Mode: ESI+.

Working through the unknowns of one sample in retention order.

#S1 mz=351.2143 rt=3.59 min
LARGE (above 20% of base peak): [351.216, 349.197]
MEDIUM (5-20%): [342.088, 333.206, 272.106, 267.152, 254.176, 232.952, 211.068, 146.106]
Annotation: Tentative composition C18H32NaO5+. A better scan would help confirm this.

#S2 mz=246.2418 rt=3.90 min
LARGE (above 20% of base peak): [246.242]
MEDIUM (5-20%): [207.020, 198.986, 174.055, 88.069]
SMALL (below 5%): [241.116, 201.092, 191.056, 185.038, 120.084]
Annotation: Tentative composition C14H32NO2+. A better scan would help confirm this.

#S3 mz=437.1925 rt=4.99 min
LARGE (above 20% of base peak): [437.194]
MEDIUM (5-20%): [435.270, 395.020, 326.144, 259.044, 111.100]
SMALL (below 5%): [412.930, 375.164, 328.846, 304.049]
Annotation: Tentative composition C24H30NaO6+. A better scan would help confirm this.

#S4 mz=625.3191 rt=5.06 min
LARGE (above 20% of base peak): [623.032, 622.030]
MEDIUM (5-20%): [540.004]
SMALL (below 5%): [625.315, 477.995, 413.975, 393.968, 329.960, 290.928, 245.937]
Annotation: Tentative composition C30H50NaO12+. Another ion of the same compound would help confirm this. Much of the strong signal is not assigned to this ion.

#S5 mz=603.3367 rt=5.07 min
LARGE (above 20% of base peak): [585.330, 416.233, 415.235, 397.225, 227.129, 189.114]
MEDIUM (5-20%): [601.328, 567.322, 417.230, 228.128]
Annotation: Tentative composition C30H51O12+. Another ion of the same compound would help confirm this.

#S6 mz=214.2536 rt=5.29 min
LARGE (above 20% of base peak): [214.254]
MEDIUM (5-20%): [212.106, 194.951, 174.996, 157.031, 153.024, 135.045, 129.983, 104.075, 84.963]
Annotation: Tentative composition C14H32N+. A better scan would help confirm this.

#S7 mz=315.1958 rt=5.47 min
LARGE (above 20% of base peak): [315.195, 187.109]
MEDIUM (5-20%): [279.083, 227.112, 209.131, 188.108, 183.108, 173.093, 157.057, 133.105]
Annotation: Tentative composition C20H27O3+.

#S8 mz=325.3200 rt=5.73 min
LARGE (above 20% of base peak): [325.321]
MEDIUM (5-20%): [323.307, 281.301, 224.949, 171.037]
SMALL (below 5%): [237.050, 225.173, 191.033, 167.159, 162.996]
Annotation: Tentative composition C20H41N2O+. A better scan would help confirm this.

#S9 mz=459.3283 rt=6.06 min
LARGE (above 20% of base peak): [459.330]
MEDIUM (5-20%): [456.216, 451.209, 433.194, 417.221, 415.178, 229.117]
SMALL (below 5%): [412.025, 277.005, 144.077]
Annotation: The ion is C23H48NaO7+. Another ion of the same compound would help confirm this.

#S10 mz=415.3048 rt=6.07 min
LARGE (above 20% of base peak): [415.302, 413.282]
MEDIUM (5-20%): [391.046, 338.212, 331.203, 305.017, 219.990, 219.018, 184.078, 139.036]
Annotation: Tentative composition C21H44NaO6+. Another ion of the same compound would help confirm this.

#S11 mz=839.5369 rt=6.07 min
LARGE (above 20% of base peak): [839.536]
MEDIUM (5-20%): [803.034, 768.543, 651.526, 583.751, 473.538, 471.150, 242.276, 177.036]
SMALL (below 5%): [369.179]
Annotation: Tentative composition C40H80NaO16+. Another ion of the same compound would help confirm this.

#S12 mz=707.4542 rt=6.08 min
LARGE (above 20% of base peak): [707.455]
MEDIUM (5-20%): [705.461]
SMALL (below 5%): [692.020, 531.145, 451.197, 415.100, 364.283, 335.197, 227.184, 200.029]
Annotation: Tentative composition C34H68NaO13+. A better scan would help confirm this.

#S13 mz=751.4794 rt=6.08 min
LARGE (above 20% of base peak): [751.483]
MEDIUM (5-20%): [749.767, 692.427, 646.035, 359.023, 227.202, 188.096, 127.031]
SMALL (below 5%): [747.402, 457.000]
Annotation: Tentative composition C36H72NaO14+. A better scan would help confirm this.

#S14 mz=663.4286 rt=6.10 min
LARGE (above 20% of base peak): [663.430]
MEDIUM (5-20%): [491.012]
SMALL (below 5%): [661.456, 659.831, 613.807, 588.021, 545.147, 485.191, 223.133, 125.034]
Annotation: Tentative composition C32H64NaO12+. Another ion of the same compound would help confirm this.

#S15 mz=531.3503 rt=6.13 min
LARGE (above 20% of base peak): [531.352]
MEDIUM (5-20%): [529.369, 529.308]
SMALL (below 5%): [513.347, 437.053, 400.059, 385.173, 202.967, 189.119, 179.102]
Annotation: The ion is C26H52NaO9+. Another ion of the same compound would help confirm this.

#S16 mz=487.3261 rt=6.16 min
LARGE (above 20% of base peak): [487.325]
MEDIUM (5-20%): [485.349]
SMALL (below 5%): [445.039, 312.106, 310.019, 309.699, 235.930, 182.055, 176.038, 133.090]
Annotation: Tentative composition C24H48NaO8+. Another ion of the same compound would help confirm this.

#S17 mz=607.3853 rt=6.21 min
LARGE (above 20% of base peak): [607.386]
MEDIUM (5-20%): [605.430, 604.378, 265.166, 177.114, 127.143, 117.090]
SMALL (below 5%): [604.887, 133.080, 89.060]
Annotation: Small ions: 89.060 C4H9O2+. Often a marker: 89.060 (polyethylene glycol unit); isomers are possible.

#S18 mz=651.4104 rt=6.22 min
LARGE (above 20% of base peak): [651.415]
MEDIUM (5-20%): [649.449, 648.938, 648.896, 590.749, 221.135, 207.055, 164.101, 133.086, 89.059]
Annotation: Small ions: 133.086 C6H13O3+, 89.059 C4H9O2+. Often a marker: 133.086 (polyethylene glycol unit), 89.059 (polyethylene glycol unit); isomers are possible.

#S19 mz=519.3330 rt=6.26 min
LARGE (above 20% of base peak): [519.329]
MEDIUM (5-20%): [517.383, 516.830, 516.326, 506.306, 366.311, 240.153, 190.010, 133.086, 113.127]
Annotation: Small ions: 133.086 C6H13O3+. Often a marker: 133.086 (polyethylene glycol unit); isomers are possible.

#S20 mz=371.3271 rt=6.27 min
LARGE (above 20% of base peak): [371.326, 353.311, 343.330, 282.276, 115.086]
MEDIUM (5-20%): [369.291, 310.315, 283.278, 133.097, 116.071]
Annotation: Tentative composition C21H43N2O3+. A better scan would help confirm this.

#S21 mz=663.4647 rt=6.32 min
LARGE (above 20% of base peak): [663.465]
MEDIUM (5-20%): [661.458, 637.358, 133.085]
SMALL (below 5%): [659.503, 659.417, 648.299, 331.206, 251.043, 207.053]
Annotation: The ion is C33H68NaO11+. Another ion of the same compound would help confirm this.

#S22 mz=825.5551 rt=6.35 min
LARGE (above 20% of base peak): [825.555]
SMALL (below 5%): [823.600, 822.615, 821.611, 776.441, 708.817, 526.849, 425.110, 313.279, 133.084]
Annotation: Tentative composition C40H82NaO15+. Another ion of the same compound would help confirm this.

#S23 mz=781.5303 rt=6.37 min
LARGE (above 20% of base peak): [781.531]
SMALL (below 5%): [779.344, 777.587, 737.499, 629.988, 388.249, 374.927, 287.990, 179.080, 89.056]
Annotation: Tentative composition C38H78NaO14+. Another ion of the same compound would help confirm this.

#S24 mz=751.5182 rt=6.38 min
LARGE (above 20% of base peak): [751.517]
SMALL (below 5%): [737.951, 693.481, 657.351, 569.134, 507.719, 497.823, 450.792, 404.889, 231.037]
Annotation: Tentative composition C43H77O6P2+. A better scan would help confirm this.

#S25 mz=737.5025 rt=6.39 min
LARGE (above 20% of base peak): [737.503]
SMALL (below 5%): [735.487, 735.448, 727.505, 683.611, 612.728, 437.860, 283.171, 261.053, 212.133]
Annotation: Tentative composition C36H74NaO13+. A better scan would help confirm this.

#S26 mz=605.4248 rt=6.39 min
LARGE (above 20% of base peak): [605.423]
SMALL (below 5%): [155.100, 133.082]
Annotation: Tentative composition C30H62NaO10+. A better scan would help confirm this.

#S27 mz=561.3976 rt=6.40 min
LARGE (above 20% of base peak): [561.398 [C28H58NaO9+ (precursor)]]
SMALL (below 5%): [552.363, 301.217 [C20H29O2+], 89.060 [C4H9O2+]]
Annotation: Tentative composition C28H58NaO9+.
Ranked candidates for C28H58O9 [M+Na]+: 49% Octaethylene glycol monododecyl ether, CCCCCCCCCCCCOCCOCCOCCOCCOCCOCCOCCOCCO | 51% none of these

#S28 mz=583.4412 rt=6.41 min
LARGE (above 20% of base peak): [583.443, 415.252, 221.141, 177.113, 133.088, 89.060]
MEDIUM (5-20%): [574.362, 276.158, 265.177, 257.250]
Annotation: The ion is C30H63O10+. A better scan would help confirm this.

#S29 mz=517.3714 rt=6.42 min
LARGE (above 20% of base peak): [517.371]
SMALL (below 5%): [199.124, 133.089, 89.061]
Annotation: Tentative composition C26H54NaO8+. A better scan would help confirm this.

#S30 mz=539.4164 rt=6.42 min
LARGE (above 20% of base peak): [539.416 [C28H59O9+ (precursor)], 371.223, 301.274 [C18H37O3+], 257.250, 177.114, 133.086 [C6H13O3+], 89.060 [C4H9O2+], 85.103]
MEDIUM (5-20%): [161.117 [C8H17O3+], 117.091 [C6H13O2+]]
Annotation: Likely formula C28H58O9 ([M+H]+, ion C28H59O9+). A better scan would help confirm this.
Ranked candidates for C28H58O9 [M+H]+: 41% Octaethylene glycol monododecyl ether, CCCCCCCCCCCCOCCOCCOCCOCCOCCOCCOCCOCCO | 59% none of these

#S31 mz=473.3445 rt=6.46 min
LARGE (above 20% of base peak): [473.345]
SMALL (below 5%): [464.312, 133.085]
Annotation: Tentative composition C24H50NaO7+. A better scan would help confirm this.

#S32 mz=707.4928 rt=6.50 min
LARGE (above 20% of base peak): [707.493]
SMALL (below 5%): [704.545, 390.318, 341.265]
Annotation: Tentative composition C46H69NaO2P+. A better scan would help confirm this.

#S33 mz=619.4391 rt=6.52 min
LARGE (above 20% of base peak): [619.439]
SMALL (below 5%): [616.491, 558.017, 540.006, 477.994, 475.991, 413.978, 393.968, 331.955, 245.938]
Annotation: The ion is C31H64NaO10+. Another ion of the same compound would help confirm this.

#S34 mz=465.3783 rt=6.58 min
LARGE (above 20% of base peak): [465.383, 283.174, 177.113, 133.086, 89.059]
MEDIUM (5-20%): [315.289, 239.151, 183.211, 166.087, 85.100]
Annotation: Small ions: 133.086 C6H13O3+, 89.059 C4H9O2+, 85.100 C6H13+. Often a marker: 133.086 (polyethylene glycol unit), 89.059 (polyethylene glycol unit); isomers are possible.
